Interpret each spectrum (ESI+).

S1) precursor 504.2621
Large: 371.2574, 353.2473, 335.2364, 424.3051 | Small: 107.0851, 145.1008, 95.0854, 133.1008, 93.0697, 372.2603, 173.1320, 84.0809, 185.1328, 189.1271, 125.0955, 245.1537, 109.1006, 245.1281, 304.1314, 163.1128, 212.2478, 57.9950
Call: Likely formula C24H38O8S ([M+NH4]+, ion C24H42NO8S+). Much of the strong signal is not assigned to this ion. It comes off at 4.2 min.

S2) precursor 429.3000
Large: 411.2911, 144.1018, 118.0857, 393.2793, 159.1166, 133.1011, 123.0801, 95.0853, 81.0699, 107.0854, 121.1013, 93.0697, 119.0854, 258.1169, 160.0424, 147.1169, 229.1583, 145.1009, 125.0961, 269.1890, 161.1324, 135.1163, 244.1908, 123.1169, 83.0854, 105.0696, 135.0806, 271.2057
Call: The ion is C27H41O4+. It comes off at 4.2 min.
Assigned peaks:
  81.0699: C6H9+
  83.0854: C6H11+
  93.0697: C7H9+
  95.0853: C7H11+
  105.0696: C8H9+
  107.0854: C8H11+
  119.0854: C9H11+
  121.1013: C9H13+
  123.0801: C8H11O+
  123.1169: C9H15+
  125.0961: C8H13O+
  133.1011: C10H13+
  135.0806: C9H11O+
  135.1163: C10H15+
  145.1009: C11H13+
  147.1169: C11H15+
  159.1166: C12H15+
  161.1324: C12H17+
  229.1583: C16H21O+
  269.1890: C19H25O+
  271.2057: C19H27O+
  393.2793: C27H37O2+ (loss of 2 H2O)

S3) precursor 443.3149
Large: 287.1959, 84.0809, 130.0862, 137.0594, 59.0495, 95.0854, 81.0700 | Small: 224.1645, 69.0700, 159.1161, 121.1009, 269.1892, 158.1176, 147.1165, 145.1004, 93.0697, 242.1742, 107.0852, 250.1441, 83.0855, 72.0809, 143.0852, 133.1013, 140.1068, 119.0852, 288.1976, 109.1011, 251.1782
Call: Fragments with one fitting formula: 159.1161 C12H15+, 158.1176 C8H16NO2+, 147.1165 C11H15+, 145.1004 C11H13+, 143.0852 C11H11+, 140.1068 C8H14NO+, 133.1013 C10H13+, 130.0862 C6H12NO2+, 121.1009 C9H13+, 119.0852 C9H11+, 109.1011 C8H13+, 107.0852 C8H11+, 95.0854 C7H11+, 93.0697 C7H9+, 84.0809 C5H10N+, 83.0855 C6H11+, 81.0700 C6H9+, 72.0809 C4H10N+, 69.0700 C5H9+, 59.0495 C3H7O+. No formula scored well. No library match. It comes off at 4.2 min.

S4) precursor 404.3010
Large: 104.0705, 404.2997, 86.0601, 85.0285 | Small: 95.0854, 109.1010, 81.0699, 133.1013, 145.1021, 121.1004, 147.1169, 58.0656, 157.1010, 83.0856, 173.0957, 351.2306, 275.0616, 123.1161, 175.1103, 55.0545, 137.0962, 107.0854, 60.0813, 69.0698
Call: Tentatively the lipid CAR 14:0;O2 (C21H41NO6, [M+H]+). This scan alone may not settle the call. It comes off at 4.2 min.
Assigned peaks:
  58.0656: C3H8N+
  81.0699: C6H9+
  83.0856: C6H11+
  85.0285: C4H5O2+
  86.0601: C4H8NO+
  95.0854: C7H11+
  104.0705: C4H10NO2+
  109.1010: C8H13+
  121.1004: C9H13+
  133.1013: C10H13+
  147.1169: C11H15+
  157.1010: C12H13+
  173.0957: C12H13O+
  404.2997: C21H42NO6+ precursor

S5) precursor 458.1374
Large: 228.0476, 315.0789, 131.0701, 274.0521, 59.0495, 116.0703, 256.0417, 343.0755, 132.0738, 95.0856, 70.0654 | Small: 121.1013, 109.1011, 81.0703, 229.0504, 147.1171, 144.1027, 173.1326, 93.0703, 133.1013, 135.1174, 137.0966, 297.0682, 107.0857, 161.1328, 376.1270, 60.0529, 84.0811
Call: Fragments with one fitting formula: 173.1326 C13H17+, 161.1328 C12H17+, 147.1171 C11H15+, 137.0966 C9H13O+, 135.1174 C10H15+, 133.1013 C10H13+, 131.0701 C6H11O3+, 121.1013 C9H13+, 116.0703 C5H10NO2+, 109.1011 C8H13+, 107.0857 C8H11+, 95.0856 C7H11+, 93.0703 C7H9+, 84.0811 C5H10N+, 81.0703 C6H9+, 70.0654 C4H8N+, 59.0495 C3H7O+. Candidate ion formulas, none certain: C22H24N3O6S+ (93% of fragment height). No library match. It comes off at 4.3 min.

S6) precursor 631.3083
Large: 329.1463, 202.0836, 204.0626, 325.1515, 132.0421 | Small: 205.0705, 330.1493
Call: Best ion formula, uncertain: C33H44N4NaO7+. It comes off at 4.3 min.
Chance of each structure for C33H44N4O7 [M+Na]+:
  CCC1=C(C)C(Cc2[nH]c(Cc3[nH]c(CC4NC(=O)C(C)=C4CCO)c(C)c3CCC(=O)O)c(CCC(=O)O)c2C)NC1=O (0.25)
  none of these (0.75)
Assigned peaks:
  132.0421: C6H7NNaO+
  202.0836: C10H13NNaO2+
  204.0626: C9H11NNaO3+
  205.0705: C8H13O6+

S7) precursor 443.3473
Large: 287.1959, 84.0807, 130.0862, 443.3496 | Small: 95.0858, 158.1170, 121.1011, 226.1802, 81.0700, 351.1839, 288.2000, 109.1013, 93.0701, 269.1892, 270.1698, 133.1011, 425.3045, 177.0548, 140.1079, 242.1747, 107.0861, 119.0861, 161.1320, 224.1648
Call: Best ion formula, uncertain: C24H47N2O5+. This scan alone may not settle the call. It comes off at 4.3 min.
Assigned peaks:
  81.0700: C6H9+
  84.0807: C5H10N+
  93.0701: C7H9+
  95.0858: C7H11+
  109.1013: C8H13+
  121.1011: C9H13+
  130.0862: C6H12NO2+
  133.1011: C10H13+
  158.1170: C8H16NO2+
  226.1802: C13H24NO2+
  270.1698: C14H24NO4+
  287.1959: C14H27N2O4+
  443.3496: C24H47N2O5+ precursor

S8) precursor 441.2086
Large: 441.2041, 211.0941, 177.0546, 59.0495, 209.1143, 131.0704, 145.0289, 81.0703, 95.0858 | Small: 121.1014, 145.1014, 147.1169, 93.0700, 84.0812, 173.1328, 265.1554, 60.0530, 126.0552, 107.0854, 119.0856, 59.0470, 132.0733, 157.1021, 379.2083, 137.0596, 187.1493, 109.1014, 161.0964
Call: Fragments with one fitting formula: 173.1328 C13H17+, 147.1169 C11H15+, 145.1014 C11H13+, 131.0704 C6H11O3+, 126.0552 C6H8NO2+, 121.1014 C9H13+, 119.0856 C9H11+, 109.1014 C8H13+, 107.0854 C8H11+, 95.0858 C7H11+, 93.0700 C7H9+, 84.0812 C5H10N+, 81.0703 C6H9+, 59.0495 C3H7O+. Candidate ion formulas, none certain: C20H34NaO9+ (87% of fragment height). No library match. It comes off at 4.3 min.

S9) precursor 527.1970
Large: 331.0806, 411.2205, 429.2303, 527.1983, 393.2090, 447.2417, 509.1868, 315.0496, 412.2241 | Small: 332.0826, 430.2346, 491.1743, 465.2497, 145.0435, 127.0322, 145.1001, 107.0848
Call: Precursor loses H2O to 509.1868, SO3 to 447.2417. No formula scored well. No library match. It comes off at 4.3 min.

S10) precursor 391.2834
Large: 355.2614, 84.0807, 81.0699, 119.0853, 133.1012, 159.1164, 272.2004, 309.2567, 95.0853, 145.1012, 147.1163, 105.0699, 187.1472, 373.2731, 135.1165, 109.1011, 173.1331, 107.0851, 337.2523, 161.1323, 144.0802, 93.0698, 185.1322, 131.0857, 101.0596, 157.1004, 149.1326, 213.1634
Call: Precursor loses H2O to 373.2731, 2 H2O to 355.2614, 3 H2O to 337.2523. Fragments with one fitting formula: 161.1323 C12H17+, 159.1164 C12H15+, 157.1004 C12H13+, 149.1326 C11H17+, 147.1163 C11H15+, 145.1012 C11H13+, 144.0802 C10H10N+, 135.1165 C10H15+, 133.1012 C10H13+, 131.0857 C10H11+, 119.0853 C9H11+, 109.1011 C8H13+, 107.0851 C8H11+, 105.0699 C8H9+, 101.0596 C5H9O2+, 95.0853 C7H11+, 93.0698 C7H9+, 84.0807 C5H10N+, 81.0699 C6H9+. No formula scored well. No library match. It comes off at 4.3 min.

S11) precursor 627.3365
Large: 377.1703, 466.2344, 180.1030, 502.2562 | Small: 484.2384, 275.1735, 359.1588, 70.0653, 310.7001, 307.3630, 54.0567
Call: Best ion formula, uncertain: C33H47N4O8+. It comes off at 4.3 min.
Assigned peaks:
  70.0653: C4H8N+
  359.1588: C19H23N2O5+
  377.1703: C19H25N2O6+

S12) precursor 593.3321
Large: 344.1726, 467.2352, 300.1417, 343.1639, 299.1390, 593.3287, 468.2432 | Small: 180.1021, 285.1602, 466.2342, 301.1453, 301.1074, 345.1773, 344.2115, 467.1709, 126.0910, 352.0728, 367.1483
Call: Tentatively Urobilinogen, CCC1=C(C)C(Cc2[nH]c(Cc3[nH]c(CC4NC(=O)C(C)=C4CC)c(C)c3CCC(=O)O)c(CCC(=O)O)c2C)NC1=O (C33H44N4O6, [M+H]+). It comes off at 4.4 min.
Chance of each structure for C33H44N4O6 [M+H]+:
  Urobilinogen, CCC1=C(C)C(Cc2[nH]c(Cc3[nH]c(CC4NC(=O)C(C)=C4CC)c(C)c3CCC(=O)O)c(CCC(=O)O)c2C)NC1=O (0.51)
  CCC=C(C)C(Cc1[nH]c(C=C2N=C(CC3NC(=O)C(C)=C3CC)C(C)=C2CCC(=O)O)c(CCC(=O)O)c1C)NC=O (0.09)
  none of these (0.40)
Assigned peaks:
  180.1021: C10H14NO2+
  285.1602: C17H21N2O2+
  299.1390: C17H19N2O3+
  300.1417: C12H20N4O5+•
  343.1639: C19H23N2O4+
  344.1726: C19H24N2O4+•
  344.2115: C23H26N3+
  466.2342: C26H32N3O5+
  593.3287: C33H45N4O6+ precursor

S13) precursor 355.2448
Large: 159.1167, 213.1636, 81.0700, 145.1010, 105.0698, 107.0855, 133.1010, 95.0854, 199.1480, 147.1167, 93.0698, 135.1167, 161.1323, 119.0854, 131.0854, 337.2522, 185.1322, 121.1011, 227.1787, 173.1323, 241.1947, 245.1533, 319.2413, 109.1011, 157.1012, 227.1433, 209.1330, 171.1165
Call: Fragments with one fitting formula: 173.1323 C13H17+, 171.1165 C13H15+, 161.1323 C12H17+, 159.1167 C12H15+, 157.1012 C12H13+, 147.1167 C11H15+, 145.1010 C11H13+, 135.1167 C10H15+, 133.1010 C10H13+, 131.0854 C10H11+, 121.1011 C9H13+, 119.0854 C9H11+, 109.1011 C8H13+, 107.0855 C8H11+, 105.0698 C8H9+, 95.0854 C7H11+, 93.0698 C7H9+, 81.0700 C6H9+. Candidate ion formulas, none certain: C24H35S+ (96% of fragment height). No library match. It comes off at 4.4 min.

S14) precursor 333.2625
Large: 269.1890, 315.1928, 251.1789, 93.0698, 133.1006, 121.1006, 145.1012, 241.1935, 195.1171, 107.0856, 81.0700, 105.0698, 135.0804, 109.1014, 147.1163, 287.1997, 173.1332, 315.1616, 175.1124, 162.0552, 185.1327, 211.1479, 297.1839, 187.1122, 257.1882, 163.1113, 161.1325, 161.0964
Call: Best ion formula, uncertain: C18H37O5+. This ion alone may not settle the call. It comes off at 4.4 min.

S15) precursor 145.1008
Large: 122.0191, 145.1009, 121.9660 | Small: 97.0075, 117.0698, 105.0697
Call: The ion is C11H13+. This scan alone may not settle the call. Much of the strong signal is not assigned to this ion. It comes off at 4.4 min.

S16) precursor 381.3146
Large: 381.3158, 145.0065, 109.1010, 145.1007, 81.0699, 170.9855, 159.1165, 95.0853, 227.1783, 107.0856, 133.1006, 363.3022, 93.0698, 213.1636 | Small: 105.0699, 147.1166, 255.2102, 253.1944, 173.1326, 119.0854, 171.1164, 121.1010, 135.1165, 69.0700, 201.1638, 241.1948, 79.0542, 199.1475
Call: The ion is C27H41O+. It comes off at 4.4 min.
Chance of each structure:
  Secalciferol, C=C1CCC(O)CC1=CC=C1CCCC2(C)C1CCC2C(C)CCC(O)C(C)(C)O as [M+H-2H2O]+ (0.11)
  CC(CCC(O)C(C)(C)O)C1CCC2C3=CC=C4CC(O)CCC4(C)C3CCC21C as [M+H-2H2O]+ (0.08)
  24-keto-25dehydrocholesterol, C=C(C)C(=O)CCC(C)C1CCC2C3CC=C4CC(O)CCC4(C)C3CCC12C as [M+H-H2O]+ (0.07)
  C=C(C)CC=CC(C)C1CCC2C3=CC=C4CC(O)CCC4(C)C3CCC21C as [M+H]+ (0.06)
  none of these (0.68)
Assigned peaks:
  69.0700: C5H9+
  79.0542: C6H7+
  81.0699: C6H9+
  93.0698: C7H9+
  95.0853: C7H11+
  105.0699: C8H9+
  107.0856: C8H11+
  109.1010: C8H13+
  119.0854: C9H11+
  121.1010: C9H13+
  133.1006: C10H13+
  135.1165: C10H15+
  145.1007: C11H13+
  147.1166: C11H15+
  159.1165: C12H15+
  171.1164: C13H15+
  173.1326: C13H17+
  199.1475: C15H19+
  201.1638: C15H21+
  213.1636: C16H21+
  227.1783: C17H23+
  241.1948: C18H25+
  253.1944: C19H25+
  255.2102: C19H27+
  381.3158: C27H41O+ precursor

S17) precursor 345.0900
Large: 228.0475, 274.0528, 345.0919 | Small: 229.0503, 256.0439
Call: Likely formula C17H16N2O4S ([M+H]+, ion C17H17N2O4S+). This scan alone may not settle the call. It comes off at 4.4 min.
Assigned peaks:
  228.0475: C13H10NOS+
  274.0528: C14H12NO3S+ (loss of C3H5NO)
  345.0919: C17H17N2O4S+ precursor

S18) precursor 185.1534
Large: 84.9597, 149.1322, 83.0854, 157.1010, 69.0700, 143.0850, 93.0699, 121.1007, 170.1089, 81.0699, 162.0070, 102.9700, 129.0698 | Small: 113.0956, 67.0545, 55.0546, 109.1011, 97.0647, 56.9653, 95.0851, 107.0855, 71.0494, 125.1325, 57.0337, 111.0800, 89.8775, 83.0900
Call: Likely formula C11H20O2 ([M+H]+, ion C11H21O2+). It comes off at 4.4 min.

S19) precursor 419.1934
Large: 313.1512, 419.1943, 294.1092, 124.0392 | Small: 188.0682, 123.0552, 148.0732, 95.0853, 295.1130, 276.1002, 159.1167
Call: Fragments with one fitting formula: 124.0392 C6H6NO2+, 123.0552 C6H7N2O+, 95.0853 C7H11+. No formula scored well. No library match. It comes off at 4.5 min.

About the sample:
Sample origin: Mus musculus
MS platform: Q Exactive
Study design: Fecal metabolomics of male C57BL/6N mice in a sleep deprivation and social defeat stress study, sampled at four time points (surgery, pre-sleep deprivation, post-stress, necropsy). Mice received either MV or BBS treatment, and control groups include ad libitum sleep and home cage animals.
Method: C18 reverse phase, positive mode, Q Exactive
Extract: methanol-water (1:1)
Treatment: BBS (control)
Material: stool
Strain: C57BL/6N
Latitude and longitude as deposited: 42.06 N, 87.67 W
Sleep: sleep deprivation
Time: surgery
Project: ONR Primary - Stool
Repository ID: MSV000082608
